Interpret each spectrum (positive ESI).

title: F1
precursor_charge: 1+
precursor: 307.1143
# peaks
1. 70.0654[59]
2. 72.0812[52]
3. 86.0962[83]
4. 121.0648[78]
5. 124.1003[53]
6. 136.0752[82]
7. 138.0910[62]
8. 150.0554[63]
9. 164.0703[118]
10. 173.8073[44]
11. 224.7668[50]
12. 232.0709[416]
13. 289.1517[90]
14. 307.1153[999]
Small ions: 121.0648 C8H9O+, 86.0962 C5H12N+, 72.0812 C4H10N+, 70.0654 C4H8N+. Commonly read as 86.0962 (leucine or isoleucine immonium), though other structures fit. No confident formula. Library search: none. Retention 163 s.

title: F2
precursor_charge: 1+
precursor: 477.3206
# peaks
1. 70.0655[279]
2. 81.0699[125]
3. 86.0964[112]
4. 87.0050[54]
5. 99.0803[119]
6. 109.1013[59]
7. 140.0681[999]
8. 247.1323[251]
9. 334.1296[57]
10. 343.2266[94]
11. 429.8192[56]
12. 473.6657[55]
Small ions: 109.1013 C8H13+, 86.0964 C5H12N+, 81.0699 C6H9+, 70.0655 C4H8N+. Commonly read as 70.0655 (proline immonium), though other structures fit. No confident formula. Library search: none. Retention 174 s.

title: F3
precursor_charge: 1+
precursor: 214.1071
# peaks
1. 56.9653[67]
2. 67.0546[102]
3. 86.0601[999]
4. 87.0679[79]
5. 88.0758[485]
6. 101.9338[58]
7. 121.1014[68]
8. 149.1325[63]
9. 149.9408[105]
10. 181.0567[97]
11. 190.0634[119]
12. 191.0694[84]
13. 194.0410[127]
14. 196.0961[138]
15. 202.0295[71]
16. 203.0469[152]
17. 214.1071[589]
Ion C10H16NO4+, likely [M+H]+ of C10H15NO4; structure open. Retention 178 s.
Assigned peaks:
67.0546 = C5H7+
86.0601 = C4H8NO+
88.0758 = C4H10NO+
121.1014 = C9H13+ (loss of CH3NO4)
196.0961 = C10H14NO3+ (loss of H2O)
214.1071 = precursor

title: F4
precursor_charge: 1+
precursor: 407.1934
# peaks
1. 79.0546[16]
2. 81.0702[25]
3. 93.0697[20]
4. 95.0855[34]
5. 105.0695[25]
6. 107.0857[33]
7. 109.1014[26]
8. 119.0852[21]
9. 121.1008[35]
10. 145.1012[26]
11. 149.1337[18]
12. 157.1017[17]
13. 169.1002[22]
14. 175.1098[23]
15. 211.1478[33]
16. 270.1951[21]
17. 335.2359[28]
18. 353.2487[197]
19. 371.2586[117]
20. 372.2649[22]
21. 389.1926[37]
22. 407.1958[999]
Small ions: 157.1017 C12H13+, 145.1012 C11H13+, 121.1008 C9H13+, 119.0852 C9H11+, 109.1014 C8H13+, 107.0857 C8H11+, 105.0695 C8H9+, 95.0855 C7H11+, 93.0697 C7H9+, 81.0702 C6H9+, 79.0546 C6H7+. No confident formula. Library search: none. Retention 213 s.

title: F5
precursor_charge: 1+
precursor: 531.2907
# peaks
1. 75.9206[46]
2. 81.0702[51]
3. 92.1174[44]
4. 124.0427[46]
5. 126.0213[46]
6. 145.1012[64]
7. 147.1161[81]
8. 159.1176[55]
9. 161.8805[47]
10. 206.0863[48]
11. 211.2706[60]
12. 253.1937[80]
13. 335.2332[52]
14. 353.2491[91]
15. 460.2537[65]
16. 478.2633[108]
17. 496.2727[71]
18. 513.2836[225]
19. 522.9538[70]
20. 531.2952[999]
Small ions: 159.1176 C12H15+, 147.1161 C11H15+, 145.1012 C11H13+, 81.0702 C6H9+. No confident formula. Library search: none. Retention 227 s.

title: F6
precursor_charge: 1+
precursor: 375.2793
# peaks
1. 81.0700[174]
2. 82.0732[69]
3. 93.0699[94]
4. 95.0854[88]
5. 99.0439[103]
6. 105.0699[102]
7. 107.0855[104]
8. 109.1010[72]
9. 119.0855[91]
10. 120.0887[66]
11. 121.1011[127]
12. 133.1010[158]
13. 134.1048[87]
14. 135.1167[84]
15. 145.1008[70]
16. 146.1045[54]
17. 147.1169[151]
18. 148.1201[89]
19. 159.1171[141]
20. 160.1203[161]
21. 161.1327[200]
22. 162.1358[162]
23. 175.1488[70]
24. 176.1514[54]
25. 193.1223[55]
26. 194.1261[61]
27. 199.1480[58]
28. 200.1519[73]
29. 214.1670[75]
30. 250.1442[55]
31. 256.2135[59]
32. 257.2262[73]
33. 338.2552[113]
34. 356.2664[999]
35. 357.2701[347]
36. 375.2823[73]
Small ions: 161.1327 C12H17+, 159.1171 C12H15+, 147.1169 C11H15+, 145.1008 C11H13+, 135.1167 C10H15+, 133.1010 C10H13+, 121.1011 C9H13+, 119.0855 C9H11+, 109.1010 C8H13+, 107.0855 C8H11+, 105.0699 C8H9+, 95.0854 C7H11+, 93.0699 C7H9+, 81.0700 C6H9+. No confident formula. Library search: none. Retention 260 s.

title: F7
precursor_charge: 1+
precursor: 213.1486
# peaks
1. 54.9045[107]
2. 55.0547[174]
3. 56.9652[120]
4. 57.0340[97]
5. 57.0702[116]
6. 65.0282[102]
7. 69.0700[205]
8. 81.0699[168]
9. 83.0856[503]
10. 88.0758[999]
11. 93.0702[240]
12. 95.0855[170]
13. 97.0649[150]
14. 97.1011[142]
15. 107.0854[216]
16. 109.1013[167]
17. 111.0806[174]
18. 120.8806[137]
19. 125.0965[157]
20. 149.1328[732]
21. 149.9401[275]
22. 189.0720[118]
Ion formula C12H21O3+; adduct and structure open. Retention 273 s.
Assigned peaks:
55.0547 = C4H7+
57.0340 = C3H5O+
57.0702 = C4H9+
69.0700 = C5H9+
81.0699 = C6H9+
83.0856 = C6H11+
93.0702 = C7H9+
95.0855 = C7H11+
97.0649 = C6H9O+
97.1011 = C7H13+
107.0854 = C8H11+
109.1013 = C8H13+
111.0806 = C7H11O+
125.0965 = C8H13O+ (loss of C4H8O2)
149.1328 = C11H17+ (loss of CH2O2 + H2O)

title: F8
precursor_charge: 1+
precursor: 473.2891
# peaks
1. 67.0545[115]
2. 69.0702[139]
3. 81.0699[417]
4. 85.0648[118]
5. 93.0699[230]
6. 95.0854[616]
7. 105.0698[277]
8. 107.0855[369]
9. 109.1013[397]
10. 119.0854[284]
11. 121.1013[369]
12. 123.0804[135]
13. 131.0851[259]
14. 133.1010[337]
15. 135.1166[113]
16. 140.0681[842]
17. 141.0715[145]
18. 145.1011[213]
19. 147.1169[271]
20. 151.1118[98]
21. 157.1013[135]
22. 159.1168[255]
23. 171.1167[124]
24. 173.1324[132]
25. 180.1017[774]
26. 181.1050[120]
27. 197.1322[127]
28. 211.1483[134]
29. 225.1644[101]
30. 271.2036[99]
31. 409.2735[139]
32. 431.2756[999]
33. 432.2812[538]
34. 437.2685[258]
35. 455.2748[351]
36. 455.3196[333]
Tentative composition C28H41O6+. Retention 273 s.
Assigned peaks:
67.0545 = C5H7+
69.0702 = C5H9+
81.0699 = C6H9+
85.0648 = C5H9O+
93.0699 = C7H9+
95.0854 = C7H11+
105.0698 = C8H9+
107.0855 = C8H11+
109.1013 = C8H13+
119.0854 = C9H11+
121.1013 = C9H13+
123.0804 = C8H11O+
131.0851 = C10H11+
133.1010 = C10H13+
135.1166 = C10H15+
145.1011 = C11H13+
147.1169 = C11H15+
151.1118 = C10H15O+
157.1013 = C12H13+
159.1168 = C12H15+
171.1167 = C13H15+
173.1324 = C13H17+
197.1322 = C15H17+
211.1483 = C16H19+
225.1644 = C17H21+
409.2735 = C27H37O3+ (loss of CH2O2 + H2O)
437.2685 = C28H37O4+ (loss of 2 H2O)

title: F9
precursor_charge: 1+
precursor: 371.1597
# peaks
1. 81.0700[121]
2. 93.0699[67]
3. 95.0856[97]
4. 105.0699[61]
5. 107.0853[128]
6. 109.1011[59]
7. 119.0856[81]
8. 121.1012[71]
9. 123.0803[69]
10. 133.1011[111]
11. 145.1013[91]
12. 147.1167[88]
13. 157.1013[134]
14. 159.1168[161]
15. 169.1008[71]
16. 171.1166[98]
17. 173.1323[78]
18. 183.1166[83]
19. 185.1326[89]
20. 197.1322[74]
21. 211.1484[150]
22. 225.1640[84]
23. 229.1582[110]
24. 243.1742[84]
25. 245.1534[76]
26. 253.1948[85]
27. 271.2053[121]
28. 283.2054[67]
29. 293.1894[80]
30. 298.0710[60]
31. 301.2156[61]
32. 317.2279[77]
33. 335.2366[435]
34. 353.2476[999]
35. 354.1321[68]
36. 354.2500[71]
Small ions: 173.1323 C13H17+, 171.1166 C13H15+, 169.1008 C13H13+, 159.1168 C12H15+, 157.1013 C12H13+, 147.1167 C11H15+, 145.1013 C11H13+, 133.1011 C10H13+, 121.1012 C9H13+, 119.0856 C9H11+, 109.1011 C8H13+, 107.0853 C8H11+, 105.0699 C8H9+, 95.0856 C7H11+, 93.0699 C7H9+, 81.0700 C6H9+. No confident formula. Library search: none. Retention 277 s.

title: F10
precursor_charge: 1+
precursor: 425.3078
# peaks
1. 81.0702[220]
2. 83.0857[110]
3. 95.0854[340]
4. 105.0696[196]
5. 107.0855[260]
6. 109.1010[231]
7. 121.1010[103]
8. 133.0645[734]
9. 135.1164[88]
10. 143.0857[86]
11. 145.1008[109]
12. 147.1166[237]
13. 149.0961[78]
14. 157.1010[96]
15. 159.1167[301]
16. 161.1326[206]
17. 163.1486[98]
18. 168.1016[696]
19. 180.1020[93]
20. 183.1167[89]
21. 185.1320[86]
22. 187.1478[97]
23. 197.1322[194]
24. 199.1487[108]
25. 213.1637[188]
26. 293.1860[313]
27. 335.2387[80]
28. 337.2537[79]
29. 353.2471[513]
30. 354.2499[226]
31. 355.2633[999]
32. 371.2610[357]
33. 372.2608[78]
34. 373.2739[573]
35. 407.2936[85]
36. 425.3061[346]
Ion formula C24H42NO5+; adduct and structure open. What was isolated is the M+1 isotope of that ion. Retention 280 s.

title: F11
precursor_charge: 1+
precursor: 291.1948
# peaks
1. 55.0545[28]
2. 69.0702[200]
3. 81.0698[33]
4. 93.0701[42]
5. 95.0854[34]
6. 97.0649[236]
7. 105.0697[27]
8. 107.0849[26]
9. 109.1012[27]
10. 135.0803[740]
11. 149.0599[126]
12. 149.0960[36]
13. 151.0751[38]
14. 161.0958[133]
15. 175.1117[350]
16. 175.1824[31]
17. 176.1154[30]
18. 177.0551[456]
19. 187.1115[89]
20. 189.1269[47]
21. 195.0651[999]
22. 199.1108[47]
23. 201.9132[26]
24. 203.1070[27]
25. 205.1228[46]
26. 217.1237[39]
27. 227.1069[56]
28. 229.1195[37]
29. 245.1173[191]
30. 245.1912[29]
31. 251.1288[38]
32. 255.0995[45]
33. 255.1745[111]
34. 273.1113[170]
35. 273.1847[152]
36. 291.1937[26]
Ion formula C18H27O3+; adduct and structure open. Retention 280 s.
Assigned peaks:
69.0702 = C5H9+
93.0701 = C7H9+
97.0649 = C6H9O+
135.0803 = C9H11O+
149.0599 = C9H9O2+
161.0958 = C11H13O+
175.1117 = C12H15O+
177.0551 = C10H9O3+
187.1115 = C13H15O+
189.1269 = C13H17O+
205.1228 = C13H17O2+ (loss of C5H10O)
255.1745 = C18H23O+ (loss of 2 H2O)
273.1847 = C18H25O2+ (loss of H2O)
291.1937 = precursor

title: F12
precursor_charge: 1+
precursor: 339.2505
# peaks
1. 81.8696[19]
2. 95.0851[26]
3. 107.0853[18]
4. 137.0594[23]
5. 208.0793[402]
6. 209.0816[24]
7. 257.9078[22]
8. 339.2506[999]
Tentative composition C18H36NaO4+. Retention 286 s.

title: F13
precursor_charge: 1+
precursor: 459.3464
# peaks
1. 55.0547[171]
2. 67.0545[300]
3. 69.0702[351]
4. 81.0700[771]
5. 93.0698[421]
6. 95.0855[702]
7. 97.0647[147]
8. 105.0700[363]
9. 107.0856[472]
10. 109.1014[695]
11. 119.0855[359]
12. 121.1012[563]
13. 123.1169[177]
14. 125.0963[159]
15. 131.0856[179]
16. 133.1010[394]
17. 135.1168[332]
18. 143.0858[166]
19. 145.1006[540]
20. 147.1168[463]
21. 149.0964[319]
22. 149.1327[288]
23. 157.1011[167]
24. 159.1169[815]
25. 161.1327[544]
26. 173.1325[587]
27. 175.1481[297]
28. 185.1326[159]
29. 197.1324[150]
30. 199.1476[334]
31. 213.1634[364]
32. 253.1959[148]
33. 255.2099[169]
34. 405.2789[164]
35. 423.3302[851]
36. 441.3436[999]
Tentative composition C29H47O4+. Retention 287 s.
Assigned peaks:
55.0547 = C4H7+
67.0545 = C5H7+
69.0702 = C5H9+
81.0700 = C6H9+
93.0698 = C7H9+
95.0855 = C7H11+
97.0647 = C6H9O+
105.0700 = C8H9+
107.0856 = C8H11+
109.1014 = C8H13+
119.0855 = C9H11+
121.1012 = C9H13+
123.1169 = C9H15+
125.0963 = C8H13O+
131.0856 = C10H11+
133.1010 = C10H13+
135.1168 = C10H15+
143.0858 = C11H11+
145.1006 = C11H13+
147.1168 = C11H15+
149.0964 = C10H13O+
149.1327 = C11H17+
157.1011 = C12H13+
159.1169 = C12H15+
161.1327 = C12H17+
173.1325 = C13H17+
175.1481 = C13H19+
185.1326 = C14H17+
197.1324 = C15H17+
199.1476 = C15H19+
213.1634 = C16H21+
253.1959 = C19H25+
255.2099 = C19H27+

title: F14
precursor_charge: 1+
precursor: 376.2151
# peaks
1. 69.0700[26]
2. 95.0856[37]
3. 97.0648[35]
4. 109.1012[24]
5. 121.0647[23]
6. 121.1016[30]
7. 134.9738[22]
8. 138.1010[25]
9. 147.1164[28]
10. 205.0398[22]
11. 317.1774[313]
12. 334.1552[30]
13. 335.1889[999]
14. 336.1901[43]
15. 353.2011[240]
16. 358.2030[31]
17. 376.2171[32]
Formula candidates: C18H34NO5S+ (score 0.55, explains 72%); C21H31ClN3O+ (score 0.15, explains 76%). If right, neutral C18H33NO5S, [M+H]+. If C18H34NO5S+: peaks explained: 335.1889 C16H31O5S+, 317.1774 C16H29O4S+. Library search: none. Retention 289 s.

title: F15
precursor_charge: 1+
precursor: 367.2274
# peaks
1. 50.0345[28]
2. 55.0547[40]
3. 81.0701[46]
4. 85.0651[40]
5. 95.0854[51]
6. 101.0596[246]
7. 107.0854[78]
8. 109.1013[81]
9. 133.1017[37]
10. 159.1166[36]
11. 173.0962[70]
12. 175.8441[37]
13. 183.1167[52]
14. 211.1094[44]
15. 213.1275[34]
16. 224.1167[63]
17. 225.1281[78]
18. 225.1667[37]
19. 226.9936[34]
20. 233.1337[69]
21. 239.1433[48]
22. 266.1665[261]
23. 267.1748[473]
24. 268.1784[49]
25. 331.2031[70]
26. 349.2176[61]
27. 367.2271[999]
Tentative composition C24H31O3+. Retention 293 s.
Assigned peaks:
55.0547 = C4H7+
81.0701 = C6H9+
85.0651 = C5H9O+
95.0854 = C7H11+
101.0596 = C5H9O2+
107.0854 = C8H11+
109.1013 = C8H13+
133.1017 = C10H13+
159.1166 = C12H15+
173.0962 = C12H13O+
183.1167 = C14H15+
213.1275 = C15H17O+
225.1281 = C16H17O+
233.1337 = C18H17+
239.1433 = C17H19O+
266.1665 = C19H22O+•
267.1748 = C19H23O+
349.2176 = C24H29O2+ (loss of H2O)
367.2271 = precursor

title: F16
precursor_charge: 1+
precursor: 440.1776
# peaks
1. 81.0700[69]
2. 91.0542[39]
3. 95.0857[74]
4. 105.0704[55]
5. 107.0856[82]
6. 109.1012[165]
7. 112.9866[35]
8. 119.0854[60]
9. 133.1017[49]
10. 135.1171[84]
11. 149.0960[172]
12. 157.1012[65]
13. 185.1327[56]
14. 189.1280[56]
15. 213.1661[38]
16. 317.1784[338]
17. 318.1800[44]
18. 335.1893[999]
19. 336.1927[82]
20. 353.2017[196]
Small ions: 157.1012 C12H13+, 135.1171 C10H15+, 119.0854 C9H11+, 109.1012 C8H13+, 107.0856 C8H11+, 105.0704 C8H9+, 95.0857 C7H11+, 81.0700 C6H9+. Formula candidates: C20H31N3O4PS+ (score 0.15, explains 100%). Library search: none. Retention 295 s.

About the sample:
Sample origin: Rattus norvegicus
Mass spectrometer: maXis
Study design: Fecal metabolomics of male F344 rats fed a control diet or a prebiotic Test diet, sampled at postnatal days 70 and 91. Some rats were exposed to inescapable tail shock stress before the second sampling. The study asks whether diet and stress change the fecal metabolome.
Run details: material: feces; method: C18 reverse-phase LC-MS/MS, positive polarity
Dataset: MJ2.1 Metaboloties - C18-LC-MS/MS - Positive polarity
Keywords: MJ2.1 metabolites
Accession: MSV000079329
